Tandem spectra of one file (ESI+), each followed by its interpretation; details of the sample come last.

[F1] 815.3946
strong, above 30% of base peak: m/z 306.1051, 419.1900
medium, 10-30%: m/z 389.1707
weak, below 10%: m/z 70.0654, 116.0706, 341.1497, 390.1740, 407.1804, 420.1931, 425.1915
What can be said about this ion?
Low-mass fragments fit 116.0706 C5H10NO2+, 70.0654 C4H8N+. Formula: undetermined. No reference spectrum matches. RT 2.3 min.

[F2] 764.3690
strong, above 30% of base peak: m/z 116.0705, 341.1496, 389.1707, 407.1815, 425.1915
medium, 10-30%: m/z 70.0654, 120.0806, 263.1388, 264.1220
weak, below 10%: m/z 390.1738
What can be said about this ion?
Low-mass fragments fit 120.0806 C8H10N+, 116.0705 C5H10NO2+, 70.0654 C4H8N+. Formula: undetermined. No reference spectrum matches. RT 2.3 min.

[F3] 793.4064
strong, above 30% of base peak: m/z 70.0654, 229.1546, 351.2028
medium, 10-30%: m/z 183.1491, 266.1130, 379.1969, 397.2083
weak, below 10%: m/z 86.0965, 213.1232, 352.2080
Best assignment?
Low-mass fragments fit 86.0965 C5H12N+, 70.0654 C4H8N+. Possible markers: 70.0654 (proline immonium). Formula: undetermined. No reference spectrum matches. RT 2.4 min.

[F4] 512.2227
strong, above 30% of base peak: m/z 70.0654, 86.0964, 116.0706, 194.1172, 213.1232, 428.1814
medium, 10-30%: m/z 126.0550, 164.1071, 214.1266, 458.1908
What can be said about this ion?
Neutral losses: 3 H2O to 458.1908. Low-mass fragments fit 164.1071 C10H14NO+, 126.0550 C6H8NO2+, 116.0706 C5H10NO2+, 86.0964 C5H12N+, 70.0654 C4H8N+. Possible markers: 86.0964 (leucine or isoleucine immonium), 70.0654 (proline immonium). Formula candidates: C23H34N3O10+ 0.08. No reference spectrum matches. RT 2.4 min.

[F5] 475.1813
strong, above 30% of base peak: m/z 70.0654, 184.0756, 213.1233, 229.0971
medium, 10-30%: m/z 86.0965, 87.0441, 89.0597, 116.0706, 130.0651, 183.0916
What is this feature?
Low-mass fragments fit 130.0651 C9H8N+, 116.0706 C5H10NO2+, 89.0597 C4H9O2+, 87.0441 C4H7O2+, 86.0965 C5H12N+, 70.0654 C4H8N+. Possible markers: 89.0597 (polyethylene glycol unit), 70.0654 (proline immonium). Formula candidates: C22H27N4O8+ 0.16. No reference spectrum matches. RT 2.5 min.

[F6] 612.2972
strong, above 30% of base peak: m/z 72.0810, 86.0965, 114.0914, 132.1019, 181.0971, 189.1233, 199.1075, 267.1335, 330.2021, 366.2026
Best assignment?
Low-mass fragments fit 132.1019 C6H14NO2+, 114.0914 C6H12NO+, 86.0965 C5H12N+, 72.0810 C4H10N+. Possible markers: 86.0965 (leucine or isoleucine immonium). Formula: undetermined. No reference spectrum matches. RT 2.6 min.

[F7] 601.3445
strong, above 30% of base peak: m/z 70.0654 [C4H8N+], 213.1233 [C10H17N2O3+]
medium, 10-30%: m/z 86.0965 [C5H12N+], 89.0597 [C4H9O2+], 116.0706 [C5H10NO2+], 133.0859, 217.1184 [C9H17N2O4+], 230.1386 [C11H20NO4+]
weak, below 10%: m/z 214.1266, 273.1075 [C11H17N2O6+]
Which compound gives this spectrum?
Tentative composition C28H49N4O10+. This ion alone may not settle the call. RT 2.6 min.

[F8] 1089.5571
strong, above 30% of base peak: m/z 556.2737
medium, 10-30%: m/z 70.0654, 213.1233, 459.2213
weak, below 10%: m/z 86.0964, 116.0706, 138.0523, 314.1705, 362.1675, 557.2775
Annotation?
Composition C52H78N10NaO14+; not identified further. This ion alone may not settle the call. Some main peaks are unassigned, so the spectrum may be mixed. RT 2.7 min.

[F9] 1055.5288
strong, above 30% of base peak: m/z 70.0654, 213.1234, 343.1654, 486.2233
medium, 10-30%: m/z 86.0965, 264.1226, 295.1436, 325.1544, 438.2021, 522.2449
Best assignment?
Low-mass fragments fit 86.0965 C5H12N+, 70.0654 C4H8N+. Possible markers: 86.0965 (leucine or isoleucine immonium), 70.0654 (proline immonium). Formula: undetermined. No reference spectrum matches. RT 2.7 min.

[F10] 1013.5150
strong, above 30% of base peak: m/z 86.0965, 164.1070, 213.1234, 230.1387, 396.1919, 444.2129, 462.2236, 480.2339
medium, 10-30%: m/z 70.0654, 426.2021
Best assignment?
Low-mass fragments fit 164.1070 C10H14NO+, 86.0965 C5H12N+, 70.0654 C4H8N+. Possible markers: 86.0965 (leucine or isoleucine immonium), 70.0654 (proline immonium). Formula: undetermined. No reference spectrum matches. RT 2.7 min.

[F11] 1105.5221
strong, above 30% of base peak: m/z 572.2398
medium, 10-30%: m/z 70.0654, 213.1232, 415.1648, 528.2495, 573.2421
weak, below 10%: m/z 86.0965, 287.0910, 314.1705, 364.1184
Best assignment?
Low-mass fragments fit 86.0965 C5H12N+, 70.0654 C4H8N+. Possible markers: 70.0654 (proline immonium). Formula: undetermined. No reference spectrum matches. RT 2.7 min.

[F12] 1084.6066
strong, above 30% of base peak: m/z 70.0654 [C4H8N+], 213.1233 [C10H17N2O3+]
medium, 10-30%: m/z 86.0964 [C5H12N+], 326.2069 [C16H28N3O4+]
weak, below 10%: m/z 116.0705 [C5H10NO2+], 183.1490 [C10H19N2O+], 211.1440 [C11H19N2O2+], 214.1267, 419.2285, 534.2921
What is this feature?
Ion C52H82N11O14+, likely [2M+NH4]+ of C26H39N5O7; structure open. This ion alone may not settle the call. RT 2.8 min.

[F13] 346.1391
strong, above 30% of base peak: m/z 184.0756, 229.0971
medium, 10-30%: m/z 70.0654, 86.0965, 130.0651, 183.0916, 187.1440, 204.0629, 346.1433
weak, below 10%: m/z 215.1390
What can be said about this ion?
Formula candidates: C17H20N3O5+ 0.84. If right, neutral C17H19N3O5, [M+H]+. Under C17H20N3O5+: main product ions: 229.0971 C13H13N2O2+, 184.0756 C12H10NO+, 183.0916 C12H11N2+, 130.0651 C9H8N+, 86.0965 C5H12N+, 70.0654 C4H8N+. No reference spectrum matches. RT 2.8 min.

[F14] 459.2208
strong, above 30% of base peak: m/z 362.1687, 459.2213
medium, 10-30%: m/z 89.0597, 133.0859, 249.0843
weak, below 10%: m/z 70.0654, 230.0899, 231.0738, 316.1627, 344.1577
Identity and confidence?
Low-mass fragments fit 89.0597 C4H9O2+, 70.0654 C4H8N+. Possible markers: 89.0597 (polyethylene glycol unit). Formula: undetermined. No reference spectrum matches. RT 2.8 min.

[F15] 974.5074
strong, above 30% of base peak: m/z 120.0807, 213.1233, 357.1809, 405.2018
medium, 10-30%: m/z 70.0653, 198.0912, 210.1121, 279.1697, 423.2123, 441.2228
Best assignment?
Low-mass fragments fit 120.0807 C8H10N+, 70.0653 C4H8N+. Possible markers: 120.0807 (phenylalanine immonium), 70.0653 (proline immonium). Formula: undetermined. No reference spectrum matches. RT 2.8 min.

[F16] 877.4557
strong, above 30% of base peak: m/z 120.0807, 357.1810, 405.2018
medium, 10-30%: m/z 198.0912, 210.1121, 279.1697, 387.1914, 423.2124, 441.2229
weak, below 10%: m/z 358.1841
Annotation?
Low-mass fragments fit 120.0807 C8H10N+. Possible markers: 120.0807 (phenylalanine immonium). Formula: undetermined. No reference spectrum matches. RT 2.8 min.

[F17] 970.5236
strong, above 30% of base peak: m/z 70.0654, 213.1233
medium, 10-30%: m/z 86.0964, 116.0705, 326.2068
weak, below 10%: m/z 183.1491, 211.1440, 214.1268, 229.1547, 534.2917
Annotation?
Low-mass fragments fit 116.0705 C5H10NO2+, 86.0964 C5H12N+, 70.0654 C4H8N+. Possible markers: 86.0964 (leucine or isoleucine immonium), 70.0654 (proline immonium). Formula: undetermined. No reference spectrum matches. RT 2.8 min.

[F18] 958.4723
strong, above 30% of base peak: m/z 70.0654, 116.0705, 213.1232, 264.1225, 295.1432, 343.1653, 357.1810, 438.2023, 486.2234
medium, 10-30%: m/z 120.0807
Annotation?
Low-mass fragments fit 120.0807 C8H10N+, 116.0705 C5H10NO2+, 70.0654 C4H8N+. Possible markers: 120.0807 (phenylalanine immonium), 70.0654 (proline immonium). Formula: undetermined. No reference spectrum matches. RT 2.8 min.

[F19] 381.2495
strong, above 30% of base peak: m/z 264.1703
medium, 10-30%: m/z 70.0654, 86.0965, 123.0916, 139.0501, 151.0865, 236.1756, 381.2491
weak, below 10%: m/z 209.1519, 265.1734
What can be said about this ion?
Low-mass fragments fit 139.0501 C6H7N2O2+, 123.0916 C7H11N2+, 86.0965 C5H12N+, 70.0654 C4H8N+. Possible markers: 70.0654 (proline immonium). Formula candidates: C19H33N4O4+ 0.46. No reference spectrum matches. RT 2.9 min.

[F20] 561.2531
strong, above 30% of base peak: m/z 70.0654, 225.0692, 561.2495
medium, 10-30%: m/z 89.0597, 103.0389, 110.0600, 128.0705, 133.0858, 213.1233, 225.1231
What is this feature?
Low-mass fragments fit 110.0600 C6H8NO+, 103.0389 C4H7O3+, 89.0597 C4H9O2+, 70.0654 C4H8N+. Possible markers: 89.0597 (polyethylene glycol unit), 70.0654 (proline immonium). Formula: undetermined. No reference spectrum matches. RT 2.9 min.

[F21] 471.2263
strong, above 30% of base peak: m/z 70.0654 [C4H8N+], 213.1234 [C10H17N2O3+]
medium, 10-30%: m/z 87.0441 [C4H7O2+], 89.0597, 116.0706 [C5H10NO2+]
weak, below 10%: m/z 86.0965 [C5H12N+], 120.0808 [C8H10N+], 123.0552 [C6H7N2O+], 229.1548 [C11H21N2O3+], 231.1132 [C13H15N2O2+]
Identity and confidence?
Tentative composition C21H35N4O6S+. RT 3.0 min.

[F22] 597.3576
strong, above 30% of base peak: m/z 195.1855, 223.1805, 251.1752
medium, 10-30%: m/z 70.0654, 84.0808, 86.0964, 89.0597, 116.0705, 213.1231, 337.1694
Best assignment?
Low-mass fragments fit 116.0705 C5H10NO2+, 89.0597 C4H9O2+, 86.0964 C5H12N+, 84.0808 C5H10N+, 70.0654 C4H8N+. Possible markers: 89.0597 (polyethylene glycol unit), 86.0964 (leucine or isoleucine immonium), 70.0654 (proline immonium). Formula: undetermined. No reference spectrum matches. RT 3.1 min.

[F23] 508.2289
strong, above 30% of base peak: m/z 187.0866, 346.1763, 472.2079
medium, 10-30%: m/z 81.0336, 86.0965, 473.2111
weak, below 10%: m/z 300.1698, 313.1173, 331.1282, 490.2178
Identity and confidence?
Neutral losses: 2 H2O to 472.2079, C6H10O5 to 346.1763. Formula candidates: C24H34N3O9+ 0.62. If right, neutral C24H33N3O9, [M+H]+. Under C24H34N3O9+: fragments: 490.2178 C24H32N3O8+, 472.2079 C24H30N3O7+, 346.1763 C18H24N3O4+, 331.1282 C17H19N2O5+, 313.1173 C17H17N2O4+, 300.1698 C17H22N3O2+, 187.0866 C11H11N2O+, 86.0965 C5H12N+, 81.0336 C5H5O+. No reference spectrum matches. RT 3.2 min.

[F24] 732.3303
strong, above 30% of base peak: m/z 85.0285 [C4H5O2+], 97.0284 [C5H5O2+], 127.0389 [C6H7O3+], 145.0496 [C6H9O4+], 147.1168 [C11H15+], 193.1222 [C12H17O2+], 211.1327 [C12H19O3+], 373.1858 [C18H29O8+]
medium, 10-30%: m/z 81.0337 [C5H5O+], 133.1011
Best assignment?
Ion C30H54NO19+, likely [M+NH4]+ of C30H50O19; structure open. RT 3.4 min.

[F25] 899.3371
strong, above 30% of base peak: m/z 81.0336 [C5H5O+], 89.0597 [C4H9O2+], 133.0859
medium, 10-30%: m/z 79.0544 [C6H7+], 83.0493 [C5H7O+], 87.0441 [C4H7O2+], 91.0542 [C7H7+], 93.0699 [C7H9+], 95.0491 [C6H7O+], 131.0855 [C10H11+]
Annotation?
Tentative composition C36H60NaO24+. This ion alone may not settle the call. RT 3.5 min.

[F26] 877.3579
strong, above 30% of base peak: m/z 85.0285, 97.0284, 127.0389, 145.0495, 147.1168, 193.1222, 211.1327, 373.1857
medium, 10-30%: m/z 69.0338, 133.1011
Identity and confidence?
Low-mass fragments fit 147.1168 C11H15+, 127.0389 C6H7O3+, 97.0284 C5H5O2+, 85.0285 C4H5O2+, 69.0338 C4H5O+. Formula: undetermined. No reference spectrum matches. RT 3.5 min.

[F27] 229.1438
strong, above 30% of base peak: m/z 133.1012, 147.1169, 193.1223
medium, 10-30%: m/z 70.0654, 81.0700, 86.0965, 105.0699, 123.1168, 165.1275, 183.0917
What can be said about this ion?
Neutral losses: 2 H2O to 193.1223, CH2O2 + H2O to 165.1275. Low-mass fragments fit 165.1275 C11H17O+, 123.1168 C9H15+, 86.0965 C5H12N+, 81.0700 C6H9+, 70.0654 C4H8N+. Possible markers: 86.0965 (leucine or isoleucine immonium), 70.0654 (proline immonium). Formula: undetermined. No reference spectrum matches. RT 3.6 min.

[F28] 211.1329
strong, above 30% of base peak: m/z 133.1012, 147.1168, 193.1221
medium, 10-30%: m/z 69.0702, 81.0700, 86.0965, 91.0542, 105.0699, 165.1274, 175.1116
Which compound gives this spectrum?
Neutral losses: H2O to 193.1221, 2 H2O to 175.1116, CH2O2 to 165.1274, CH2O2 + H2O to 147.1168. Low-mass fragments fit 165.1274 C11H17O+, 147.1168 C11H15+, 105.0699 C8H9+, 91.0542 C7H7+, 86.0965 C5H12N+, 81.0700 C6H9+, 69.0702 C5H9+. Possible markers: 86.0965 (leucine or isoleucine immonium). Formula: undetermined. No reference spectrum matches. RT 3.6 min.

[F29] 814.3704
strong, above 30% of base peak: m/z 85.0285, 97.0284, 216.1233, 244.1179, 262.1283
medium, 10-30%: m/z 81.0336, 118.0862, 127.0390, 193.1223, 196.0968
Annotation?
Low-mass fragments fit 127.0390 C6H7O3+, 118.0862 C5H12NO2+, 97.0284 C5H5O2+, 85.0285 C4H5O2+, 81.0336 C5H5O+. Formula: undetermined. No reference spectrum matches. RT 3.6 min.

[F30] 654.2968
strong, above 30% of base peak: m/z 85.0285 [C4H5O2+], 97.0284 [C5H5O2+], 127.0390 [C6H7O3+], 147.1168 [C11H15+], 193.1223 [C12H17O2+], 198.0760 [C9H12NO4+], 246.0972 [C10H16NO6+], 264.1075 [C10H18NO7+]
medium, 10-30%: m/z 133.1012, 211.1328 [C12H19O3+]
What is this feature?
Tentative composition C28H48NO16+. RT 3.6 min.

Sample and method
Species: Homo sapiens
Mass spectrometer: Q Exactive
Study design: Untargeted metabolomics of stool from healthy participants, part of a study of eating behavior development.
Extract: ethanol-water (9:1)
Clinical group: healthy
Method: C18 RP-UHPLC, Q Exactive, positive mode
Material: stool
Dataset: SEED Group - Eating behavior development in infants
Keywords: Metabolomics
